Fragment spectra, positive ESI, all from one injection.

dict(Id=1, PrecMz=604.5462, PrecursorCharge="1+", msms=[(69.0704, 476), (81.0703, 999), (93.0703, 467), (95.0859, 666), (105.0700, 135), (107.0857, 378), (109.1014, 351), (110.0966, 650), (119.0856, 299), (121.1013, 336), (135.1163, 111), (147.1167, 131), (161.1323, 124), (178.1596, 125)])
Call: Fragments with one fitting formula: 161.1323 C12H17+, 147.1167 C11H15+, 119.0856 C9H11+, 110.0966 C7H12N+, 109.1014 C8H13+, 107.0857 C8H11+, 105.0700 C8H9+, 95.0859 C7H11+, 93.0703 C7H9+, 81.0703 C6H9+, 69.0704 C5H9+. No confident formula. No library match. Observed at 10.7 min.

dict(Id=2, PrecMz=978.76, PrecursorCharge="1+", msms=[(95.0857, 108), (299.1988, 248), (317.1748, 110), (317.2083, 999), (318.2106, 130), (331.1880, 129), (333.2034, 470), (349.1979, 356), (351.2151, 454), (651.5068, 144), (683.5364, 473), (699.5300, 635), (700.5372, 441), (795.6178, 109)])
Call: Fragments with one fitting formula: 95.0857 C7H11+. No confident formula. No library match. Observed at 10.7 min.

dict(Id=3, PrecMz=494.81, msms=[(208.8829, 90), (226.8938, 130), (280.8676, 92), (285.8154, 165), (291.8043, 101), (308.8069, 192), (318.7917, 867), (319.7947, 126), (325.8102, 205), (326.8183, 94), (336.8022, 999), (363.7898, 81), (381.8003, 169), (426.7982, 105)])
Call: Likely inorganic or metal-containing ion. Confidence 0.80. Observed at 10.7 min.

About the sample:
Organism or sample type: Euphorbiaceae
Acquired on: Q-Exactive Plus
Preparation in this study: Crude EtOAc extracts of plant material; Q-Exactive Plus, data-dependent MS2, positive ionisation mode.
Method: Q-Exactive Plus, ddMS2, positive mode
Setting: New Caledonia
Material: plant crude extract
Extract: ethyl acetate
Project: New Caledonian Euphorbiaceae part1
MassIVE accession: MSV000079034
